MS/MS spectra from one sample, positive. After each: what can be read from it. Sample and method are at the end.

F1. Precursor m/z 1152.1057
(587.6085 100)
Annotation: Composition C72H144N4NaO4+; not identified further. This ion alone may not settle the call. Much of the strong signal is not assigned to this ion. Retention time: 60.2 min.

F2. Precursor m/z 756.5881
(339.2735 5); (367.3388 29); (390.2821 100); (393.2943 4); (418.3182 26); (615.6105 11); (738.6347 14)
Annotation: Composition C43H83NO7P+; not identified further. This scan alone may not settle the call. Retention time: 60.5 min.

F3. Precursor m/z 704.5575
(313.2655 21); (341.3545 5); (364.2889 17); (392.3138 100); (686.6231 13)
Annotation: Composition C39H79NO7P+; not identified further. This scan alone may not settle the call. Retention time: 60.6 min.

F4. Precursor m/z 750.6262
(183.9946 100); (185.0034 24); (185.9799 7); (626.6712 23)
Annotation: Best ion formula, uncertain: C42H87NO7P+. The selected precursor is its M+2 isotope peak. Retention time: 61.0 min.

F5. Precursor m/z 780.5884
(361.3333 23) <C24H43NO+•>; (392.3527 4); (420.3879 100); (639.6451 4); (762.6914 11)
Annotation: Composition C45H83NO7P+; not identified further. This scan alone may not settle the call. Retention time: 61.2 min.

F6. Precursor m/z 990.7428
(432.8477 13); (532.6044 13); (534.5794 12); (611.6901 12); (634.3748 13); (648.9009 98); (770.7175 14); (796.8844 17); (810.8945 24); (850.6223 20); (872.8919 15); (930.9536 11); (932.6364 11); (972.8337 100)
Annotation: Best ion formula, uncertain: C54H104NO14+. This ion alone may not settle the call. Retention time: 61.4 min.

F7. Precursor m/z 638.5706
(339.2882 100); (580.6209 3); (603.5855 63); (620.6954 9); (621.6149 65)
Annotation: Best ion formula, uncertain: C39H76NO5+. This scan alone may not settle the call. Much of the strong signal is not assigned to this ion. Retention time: 61.5 min.

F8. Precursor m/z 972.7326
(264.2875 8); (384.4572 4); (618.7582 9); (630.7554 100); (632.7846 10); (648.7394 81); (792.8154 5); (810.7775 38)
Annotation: Composition C54H102NO13+; not identified further. This scan alone may not settle the call. Retention time: 61.5 min.

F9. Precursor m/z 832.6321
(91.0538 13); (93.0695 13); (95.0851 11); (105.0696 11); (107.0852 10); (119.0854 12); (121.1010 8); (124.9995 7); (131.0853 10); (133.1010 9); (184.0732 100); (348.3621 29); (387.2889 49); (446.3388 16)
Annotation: Low-mass fragments fit 133.1010 C10H13+, 131.0853 C10H11+, 121.1010 C9H13+, 119.0854 C9H11+, 107.0852 C8H11+, 105.0696 C8H9+, 95.0851 C7H11+, 93.0695 C7H9+, 91.0538 C7H7+. Retention time: 61.5 min.

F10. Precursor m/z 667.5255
(93.0694 3) <C7H9+>; (95.0851 6) <C7H11+>; (109.1008 4) <C8H13+>; (119.0857 3) <C9H11+>; (264.2688 6); (282.2788 3); (283.2816 3); (285.2792 3) <C18H37O2+>; (327.2278 6) <C20H32NaO2+>; (341.3044 36) <C21H41O3+>; (361.2718 7) <C21H38NaO3+>; (383.2556 13) <C23H36NaO3+>; (649.6330 3); (667.5264 100) <precursor>
Annotation: Best ion formula, uncertain: C41H72NaO5+. Retention time: 61.7 min.

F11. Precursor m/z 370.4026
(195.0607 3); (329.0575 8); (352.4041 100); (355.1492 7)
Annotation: Best ion formula, uncertain: C24H52NO+. This scan alone may not settle the call. Much of the strong signal is not assigned to this ion. Retention time: 62.0 min.

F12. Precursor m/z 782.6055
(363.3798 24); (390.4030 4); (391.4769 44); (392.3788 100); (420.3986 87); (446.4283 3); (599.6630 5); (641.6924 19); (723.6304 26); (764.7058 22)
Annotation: Composition C45H85NO7P+; not identified further. This scan alone may not settle the call. Much of the strong signal is not assigned to this ion. Retention time: 62.1 min.

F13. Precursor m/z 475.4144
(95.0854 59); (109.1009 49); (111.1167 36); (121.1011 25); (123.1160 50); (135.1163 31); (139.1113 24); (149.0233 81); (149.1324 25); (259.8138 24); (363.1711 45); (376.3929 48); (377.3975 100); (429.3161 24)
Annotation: Best ion formula, uncertain: C31H55O3+. This scan alone may not settle the call. Retention time: 62.2 min.

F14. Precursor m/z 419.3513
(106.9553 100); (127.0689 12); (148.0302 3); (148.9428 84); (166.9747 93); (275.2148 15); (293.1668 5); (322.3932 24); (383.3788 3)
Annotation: Composition C27H47O3+; not identified further. This scan alone may not settle the call. Much of the strong signal is not assigned to this ion. Retention time: 62.3 min.

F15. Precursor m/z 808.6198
(294.3239 5); (363.3051 7) <C27H39+>; (392.3038 100); (417.3561 54); (418.3066 4) <C22H45NO4P+>; (420.3773 5); (421.3698 3); (446.3750 33) <C25H53NO3P+>; (667.6482 26); (749.6249 12); (790.7006 16)
Annotation: Composition C47H87NO7P+; not identified further. This scan alone may not settle the call. Retention time: 62.4 min.

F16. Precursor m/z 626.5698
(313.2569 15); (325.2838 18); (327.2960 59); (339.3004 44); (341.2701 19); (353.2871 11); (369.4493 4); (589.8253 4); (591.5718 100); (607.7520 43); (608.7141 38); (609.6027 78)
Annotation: Best ion formula, uncertain: C38H76NO5+. Much of the strong signal is not assigned to this ion. Retention time: 62.5 min.

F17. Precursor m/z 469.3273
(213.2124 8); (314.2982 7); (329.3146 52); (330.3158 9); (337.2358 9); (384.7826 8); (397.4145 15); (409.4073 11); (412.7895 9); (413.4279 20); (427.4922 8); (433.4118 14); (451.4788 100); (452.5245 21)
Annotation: Best ion formula, uncertain: C28H46NaO4+. This scan alone may not settle the call. Retention time: 62.5 min.

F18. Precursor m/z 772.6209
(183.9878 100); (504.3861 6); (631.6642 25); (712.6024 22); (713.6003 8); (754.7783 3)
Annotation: Best ion formula, uncertain: C44H87NO7P+. Retention time: 62.9 min.

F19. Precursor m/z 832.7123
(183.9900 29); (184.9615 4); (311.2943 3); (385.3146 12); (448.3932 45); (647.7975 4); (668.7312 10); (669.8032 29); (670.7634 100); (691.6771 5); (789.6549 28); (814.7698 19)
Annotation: Best ion formula, uncertain: C48H96NO9+. The selected precursor is its M+2 isotope peak. Retention time: 63.4 min.

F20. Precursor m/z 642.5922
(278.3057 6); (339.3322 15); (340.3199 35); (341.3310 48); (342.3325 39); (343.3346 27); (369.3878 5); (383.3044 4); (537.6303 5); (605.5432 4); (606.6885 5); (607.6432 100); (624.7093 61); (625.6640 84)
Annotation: Best ion formula, uncertain: C39H78NO5+. The selected precursor is its M+2 isotope peak. Retention time: 63.5 min.

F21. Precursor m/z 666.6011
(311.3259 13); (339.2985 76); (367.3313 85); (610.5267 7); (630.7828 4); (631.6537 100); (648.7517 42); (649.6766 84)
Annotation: Best ion formula, uncertain: C41H80NO5+. Much of the strong signal is not assigned to this ion. Retention time: 63.6 min.

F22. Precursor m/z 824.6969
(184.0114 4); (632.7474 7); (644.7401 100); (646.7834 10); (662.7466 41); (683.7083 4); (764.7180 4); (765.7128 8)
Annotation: Best ion formula, uncertain: C49H94NO8+. This scan alone may not settle the call. Much of the strong signal is not assigned to this ion. Retention time: 63.7 min.

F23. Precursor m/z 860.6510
(387.2749 26); (474.3722 100) <C26H53NO4P+>; (719.7054 8); (801.6061 4); (842.6461 11)
Annotation: Composition C51H91NO7P+; not identified further. This scan alone may not settle the call. Retention time: 63.7 min.

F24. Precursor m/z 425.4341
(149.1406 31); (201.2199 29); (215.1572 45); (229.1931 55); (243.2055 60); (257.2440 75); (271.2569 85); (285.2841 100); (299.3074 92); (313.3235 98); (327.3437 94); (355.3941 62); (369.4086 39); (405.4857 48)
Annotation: Best ion formula, uncertain: C28H57O2+. Much of the strong signal is not assigned to this ion. Retention time: 63.7 min.

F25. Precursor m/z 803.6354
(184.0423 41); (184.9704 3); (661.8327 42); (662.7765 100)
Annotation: Best ion formula, uncertain: C45H89NO8P+. The selected precursor is its M+1 isotope peak. Retention time: 63.9 min.

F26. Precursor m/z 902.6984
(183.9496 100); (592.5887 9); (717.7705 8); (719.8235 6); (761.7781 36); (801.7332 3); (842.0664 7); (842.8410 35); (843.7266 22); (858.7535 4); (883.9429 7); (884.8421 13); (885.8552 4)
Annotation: Best ion formula, uncertain: C52H98NNaO7P+. This ion alone may not settle the call. Much of the strong signal is not assigned to this ion. Retention time: 63.9 min.

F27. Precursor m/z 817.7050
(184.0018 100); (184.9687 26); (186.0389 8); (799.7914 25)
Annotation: Best ion formula, uncertain: C47H96N2O6P+. The selected precursor is its M+2 isotope peak. Retention time: 64.1 min.

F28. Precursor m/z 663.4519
(383.1402 10) <C22H24O4P+>; (439.2025 48) <C26H32O4P+>; (495.2649 100) <C30H40O4P+>; (551.3279 15) <C34H48O4P+>
Annotation: Likely Tris(2,4-di-tert-butylphenyl)phosphate, CC(C)(C)c1ccc(OP(=O)(Oc2ccc(C(C)(C)C)cc2C(C)(C)C)Oc2ccc(C(C)(C)C)cc2C(C)(C)C)c(C(C)(C)C)c1 or a close isomer (C42H63O4P, [M+H]+). Retention time: 64.3 min.
Structure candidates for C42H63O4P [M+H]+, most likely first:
  Tris(2,4-di-tert-butylphenyl)phosphate, CC(C)(C)c1ccc(OP(=O)(Oc2ccc(C(C)(C)C)cc2C(C)(C)C)Oc2ccc(C(C)(C)C)cc2C(C)(C)C)c(C(C)(C)C)c1 0.43
  tris(3,5-ditert-butylphenyl) phosphate, CC(C)(C)c1cc(OP(=O)(Oc2cc(C(C)(C)C)cc(C(C)(C)C)c2)Oc2cc(C(C)(C)C)cc(C(C)(C)C)c2)cc(C(C)(C)C)c1 0.03
  not listed 0.54

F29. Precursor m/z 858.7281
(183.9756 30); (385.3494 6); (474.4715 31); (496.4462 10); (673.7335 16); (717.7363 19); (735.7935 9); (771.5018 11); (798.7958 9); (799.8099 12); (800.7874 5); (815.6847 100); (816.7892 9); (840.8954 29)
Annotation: Best ion formula, uncertain: C50H98NO9+. The selected precursor is its M+2 isotope peak. Retention time: 64.5 min.

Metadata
Organism: Homo sapiens
Mass spectrometer: LTQ Orbitrap Velos
Time: 3 hours
Material: Calu-3 2B4 cells
Treatment: icMERS-CoV infection
Method: lipidomics, positive mode
Data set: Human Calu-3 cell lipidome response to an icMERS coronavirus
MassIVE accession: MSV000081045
